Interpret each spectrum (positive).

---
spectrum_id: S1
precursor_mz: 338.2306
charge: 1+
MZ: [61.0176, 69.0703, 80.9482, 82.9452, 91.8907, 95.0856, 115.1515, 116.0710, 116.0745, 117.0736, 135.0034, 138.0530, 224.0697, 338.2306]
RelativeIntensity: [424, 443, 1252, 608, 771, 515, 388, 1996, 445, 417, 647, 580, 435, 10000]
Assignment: Low-mass fragments fit 116.0710 C5H10NO2+, 95.0856 C7H11+, 69.0703 C5H9+. It comes off at 5.4 min.

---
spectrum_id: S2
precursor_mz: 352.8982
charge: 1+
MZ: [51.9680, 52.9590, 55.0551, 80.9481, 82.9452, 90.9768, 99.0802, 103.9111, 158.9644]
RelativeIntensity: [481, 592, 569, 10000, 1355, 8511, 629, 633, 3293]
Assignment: Likely inorganic or metal-containing ion. It comes off at 5.5 min.

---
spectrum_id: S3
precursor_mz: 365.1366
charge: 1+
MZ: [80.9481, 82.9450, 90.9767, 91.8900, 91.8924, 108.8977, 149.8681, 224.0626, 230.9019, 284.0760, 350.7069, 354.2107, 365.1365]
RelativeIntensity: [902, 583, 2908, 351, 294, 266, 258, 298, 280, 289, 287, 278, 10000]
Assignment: The ion is C20H22NaO5+. This ion alone may not settle the call. It comes off at 5.6 min.

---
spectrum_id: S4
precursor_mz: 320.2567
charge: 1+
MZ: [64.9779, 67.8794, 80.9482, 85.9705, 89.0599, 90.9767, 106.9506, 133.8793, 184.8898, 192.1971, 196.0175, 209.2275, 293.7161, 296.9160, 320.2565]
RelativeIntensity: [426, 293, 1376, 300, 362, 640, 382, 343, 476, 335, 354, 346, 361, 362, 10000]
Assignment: The ion is C18H35NNaO2+. This ion alone may not settle the call. It comes off at 5.5 min.

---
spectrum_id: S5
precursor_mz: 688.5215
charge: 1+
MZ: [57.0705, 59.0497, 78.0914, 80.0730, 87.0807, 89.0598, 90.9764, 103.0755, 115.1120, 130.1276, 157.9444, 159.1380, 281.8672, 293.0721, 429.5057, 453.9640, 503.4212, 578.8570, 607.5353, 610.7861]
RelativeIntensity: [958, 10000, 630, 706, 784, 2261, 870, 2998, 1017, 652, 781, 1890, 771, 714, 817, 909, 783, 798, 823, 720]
label: ["C4H9+", "C3H7O+", null, null, "C5H11O+", "C4H9O2+", null, "C5H11O2+", "C7H15O+", null, null, "C9H19O2+", null, "C7H17O12+", null, null, null, null, null, null]
Assignment: Likely formula C34H70O12 ([M+NH4]+, ion C34H74NO12+). It comes off at 5.4 min.

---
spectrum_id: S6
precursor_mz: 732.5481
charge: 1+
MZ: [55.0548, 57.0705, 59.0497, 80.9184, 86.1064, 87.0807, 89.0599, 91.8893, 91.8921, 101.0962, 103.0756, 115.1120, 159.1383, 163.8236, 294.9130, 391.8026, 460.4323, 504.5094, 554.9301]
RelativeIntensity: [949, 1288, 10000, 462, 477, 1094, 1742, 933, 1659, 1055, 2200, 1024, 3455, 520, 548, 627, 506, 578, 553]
label: ["C4H7+", "C4H9+", "C3H7O+", null, null, "C5H11O+", "C4H9O2+", null, null, "C6H13O+", "C5H11O2+", "C7H15O+", "C9H19O2+", null, null, null, null, null, null]
Assignment: Likely formula C36H74O13 ([M+NH4]+, ion C36H78NO13+). It comes off at 5.3 min.

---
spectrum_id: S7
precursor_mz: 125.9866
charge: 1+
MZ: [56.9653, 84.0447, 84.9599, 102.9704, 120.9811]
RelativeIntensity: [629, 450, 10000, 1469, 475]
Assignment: Probably not a sample metabolite as such: calcium adduct ion, CaC3H4NO2+. It comes off at 5.7 min.

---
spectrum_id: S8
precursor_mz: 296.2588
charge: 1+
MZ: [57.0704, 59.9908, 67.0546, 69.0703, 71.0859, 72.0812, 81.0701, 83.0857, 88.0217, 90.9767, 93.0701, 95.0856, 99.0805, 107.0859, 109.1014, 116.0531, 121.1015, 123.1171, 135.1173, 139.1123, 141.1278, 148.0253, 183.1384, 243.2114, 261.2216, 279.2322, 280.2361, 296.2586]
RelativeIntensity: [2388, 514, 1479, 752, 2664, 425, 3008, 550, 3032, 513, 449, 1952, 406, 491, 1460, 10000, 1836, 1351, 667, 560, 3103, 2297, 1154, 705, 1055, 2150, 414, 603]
label: ["C4H9+", null, "C5H7+", "C5H9+", "C5H11+", "C4H10N+", "C6H9+", "C6H11+", null, null, "C7H9+", "C7H11+", "C6H11O+ (loss of C12H23NO)", "C8H11+ (loss of C10H23NO2)", "C8H13+ (loss of C10H21NO2)", null, "C9H13+ (loss of C9H21NO2)", "C9H15+ (loss of C9H19NO2)", "C10H15+ (loss of C8H19NO2)", "C9H15O+ (loss of C9H19NO)", "C9H17O+ (loss of C9H17NO)", null, "C11H19O2+ (loss of C7H15N)", "C18H27+ (loss of 2 H2O + NH3)", "C18H29O+ (loss of H2O + NH3)", "C18H31O2+ (loss of NH3)", null, "precursor"]
Assignment: The ion is C18H34NO2+. It comes off at 5.4 min.

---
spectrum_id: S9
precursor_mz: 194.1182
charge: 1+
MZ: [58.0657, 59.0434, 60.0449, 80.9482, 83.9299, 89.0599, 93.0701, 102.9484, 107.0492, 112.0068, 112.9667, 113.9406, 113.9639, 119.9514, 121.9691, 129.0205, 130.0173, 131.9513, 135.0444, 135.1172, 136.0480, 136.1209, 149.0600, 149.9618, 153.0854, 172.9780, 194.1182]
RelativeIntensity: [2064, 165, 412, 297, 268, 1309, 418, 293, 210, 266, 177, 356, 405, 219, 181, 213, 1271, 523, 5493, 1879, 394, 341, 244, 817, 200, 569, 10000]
label: ["C3H8N+ (loss of C8H8O2)", null, "C2H6NO+ (loss of C9H10O)", null, null, null, "C7H9+ (loss of C4H7NO2)", null, null, null, null, null, null, null, null, null, null, null, "C8H7O2+ (loss of C3H9N)", "C10H15+ (loss of CHNO2)", null, null, "C9H9O2+ (loss of C2H7N)", null, null, null, "precursor"]
Assignment: Tentative composition C11H16NO2+. It comes off at 5.7 min.
Candidates, with the chance of each: (3-carboxyphenyl)methyl-trimethylazanium, C[N+](C)(C)Cc1cccc(C(=O)O)c1 as [M]+ 0.30 | (4-carboxyphenyl)methyl-trimethylazanium, C[N+](C)(C)Cc1ccc(C(=O)O)cc1 as [M]+ 0.17 | 1,3-Benzodioxolylbutanamine, CCC(N)Cc1ccc2c(c1)OCO2 as [M+H]+ 0.07 | not listed 0.46

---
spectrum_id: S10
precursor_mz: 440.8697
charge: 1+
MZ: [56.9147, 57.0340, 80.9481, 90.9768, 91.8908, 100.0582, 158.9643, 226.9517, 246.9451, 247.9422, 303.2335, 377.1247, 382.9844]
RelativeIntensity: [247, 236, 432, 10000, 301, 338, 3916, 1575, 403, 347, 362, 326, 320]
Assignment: Likely inorganic or metal-containing ion. It comes off at 5.7 min.

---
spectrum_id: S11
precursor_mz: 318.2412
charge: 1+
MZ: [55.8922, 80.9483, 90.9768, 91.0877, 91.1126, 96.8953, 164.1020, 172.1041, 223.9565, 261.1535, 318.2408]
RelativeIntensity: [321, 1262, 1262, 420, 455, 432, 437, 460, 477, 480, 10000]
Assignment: Tentative composition C18H33NNaO2+. This ion alone may not settle the call. It comes off at 5.4 min.

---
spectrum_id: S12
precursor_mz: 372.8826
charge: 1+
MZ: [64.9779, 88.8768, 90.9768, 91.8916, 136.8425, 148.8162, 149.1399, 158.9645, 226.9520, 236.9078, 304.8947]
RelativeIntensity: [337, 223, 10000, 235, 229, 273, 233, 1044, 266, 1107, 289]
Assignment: Likely inorganic or metal-containing ion. It comes off at 5.7 min.

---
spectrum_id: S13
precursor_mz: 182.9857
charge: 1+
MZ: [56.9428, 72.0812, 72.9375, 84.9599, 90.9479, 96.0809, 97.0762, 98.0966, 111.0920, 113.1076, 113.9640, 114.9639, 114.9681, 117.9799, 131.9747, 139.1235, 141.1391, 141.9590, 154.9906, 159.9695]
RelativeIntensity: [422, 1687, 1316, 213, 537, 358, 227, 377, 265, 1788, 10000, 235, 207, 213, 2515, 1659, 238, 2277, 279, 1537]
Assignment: Likely inorganic or metal-containing ion. It comes off at 5.3 min.

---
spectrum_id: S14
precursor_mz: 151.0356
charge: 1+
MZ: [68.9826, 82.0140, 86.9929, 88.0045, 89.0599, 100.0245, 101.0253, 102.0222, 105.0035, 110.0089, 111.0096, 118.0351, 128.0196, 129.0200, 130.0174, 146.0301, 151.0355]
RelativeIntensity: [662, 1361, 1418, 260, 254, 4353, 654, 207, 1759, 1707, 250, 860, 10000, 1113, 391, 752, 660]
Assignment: Probably not a sample metabolite as such: magnesium adduct ion, MgC5H7N2O2+. It comes off at 5.7 min.

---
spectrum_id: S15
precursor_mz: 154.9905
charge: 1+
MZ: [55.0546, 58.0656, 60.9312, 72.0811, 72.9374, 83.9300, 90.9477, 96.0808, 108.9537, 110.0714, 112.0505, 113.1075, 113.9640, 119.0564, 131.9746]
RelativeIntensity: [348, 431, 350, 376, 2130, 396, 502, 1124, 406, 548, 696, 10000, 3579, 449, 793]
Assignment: Likely inorganic or metal-containing ion. It comes off at 5.7 min.

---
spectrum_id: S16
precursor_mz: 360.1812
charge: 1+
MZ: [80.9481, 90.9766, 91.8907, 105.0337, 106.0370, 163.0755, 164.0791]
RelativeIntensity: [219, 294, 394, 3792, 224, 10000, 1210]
label: [null, null, null, "C7H5O+", null, "C10H11O2+ (loss of C10H15NO3)", null]
Assignment: [M+NH4]+ of C20H22O5; best candidate, uncertain: Di(propylene glycol) dibenzoate, CC(COCC(C)OC(=O)c1ccccc1)OC(=O)c1ccccc1. It comes off at 5.6 min.
Candidates for C20H22O5 [M+NH4]+, with the chance of each: Di(propylene glycol) dibenzoate, CC(COCC(C)OC(=O)c1ccccc1)OC(=O)c1ccccc1 0.55 | 2-(2-benzoyloxypropoxy)propyl benzoate, CC(COC(=O)c1ccccc1)OCC(C)OC(=O)c1ccccc1 0.14 | 2-(1-benzoyloxypropan-2-yloxy)propyl benzoate, CC(COC(=O)c1ccccc1)OC(C)COC(=O)c1ccccc1 0.06 | 3-(3-benzoyloxypropoxy)propyl benzoate, O=C(OCCCOCCCOC(=O)c1ccccc1)c1ccccc1 0.04 | not listed 0.21

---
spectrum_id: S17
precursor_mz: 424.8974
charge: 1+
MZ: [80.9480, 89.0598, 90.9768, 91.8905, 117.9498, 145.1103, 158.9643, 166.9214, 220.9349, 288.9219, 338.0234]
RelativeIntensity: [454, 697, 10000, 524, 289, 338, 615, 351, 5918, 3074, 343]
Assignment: Likely inorganic or metal-containing ion. A better scan would help confirm this. It comes off at 5.7 min.

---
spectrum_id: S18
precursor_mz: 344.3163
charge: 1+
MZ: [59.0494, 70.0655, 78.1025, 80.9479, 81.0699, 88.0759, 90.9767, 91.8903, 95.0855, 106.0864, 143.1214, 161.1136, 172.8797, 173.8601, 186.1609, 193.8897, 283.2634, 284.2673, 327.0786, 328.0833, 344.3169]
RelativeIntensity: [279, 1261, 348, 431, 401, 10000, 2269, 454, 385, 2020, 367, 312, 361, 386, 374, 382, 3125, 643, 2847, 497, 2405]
label: [null, "C4H8N+", null, null, "C6H9+", "C4H10NO+", null, null, null, "C4H12NO2+", null, null, null, null, null, null, "C18H35O2+ (loss of C2H7NO)", null, null, null, "precursor"]
Assignment: Tentatively N,N-bis(2-hydroxyethyl)hexadecanamide, CCCCCCCCCCCCCCCC(=O)N(CCO)CCO or a related isomer (C20H41NO3, [M+H]+). It comes off at 5.4 min.
Candidates for C20H41NO3 [M+H]+, with the chance of each: N,N-bis(2-hydroxyethyl)hexadecanamide, CCCCCCCCCCCCCCCC(=O)N(CCO)CCO 0.56 | 2-(2-hydroxyethylamino)ethyl hexadecanoate, CCCCCCCCCCCCCCCC(=O)OCCNCCO (in silico) 0.05 | not listed 0.39

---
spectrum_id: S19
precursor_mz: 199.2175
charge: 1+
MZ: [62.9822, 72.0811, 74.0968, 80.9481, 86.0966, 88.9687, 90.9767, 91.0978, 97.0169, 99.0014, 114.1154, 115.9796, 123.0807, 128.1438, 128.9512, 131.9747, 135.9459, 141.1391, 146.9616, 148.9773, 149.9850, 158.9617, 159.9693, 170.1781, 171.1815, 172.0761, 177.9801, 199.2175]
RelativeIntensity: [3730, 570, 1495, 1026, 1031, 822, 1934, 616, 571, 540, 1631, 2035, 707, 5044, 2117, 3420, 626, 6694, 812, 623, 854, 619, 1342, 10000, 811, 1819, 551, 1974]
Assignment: Tentative formulas, best first: C12H27N2+ (41% of fragment height). Low-mass fragments fit 141.1391 C8H17N2+, 128.1438 C8H18N+, 86.0966 C5H12N+, 74.0968 C4H12N+, 72.0811 C4H10N+. It comes off at 5.4 min.

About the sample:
Sample origin: Homo sapiens
Mass spectrometer: Q Exactive
Material: serum
Project: U19 T1000 Serum Untargeted Metabolomics
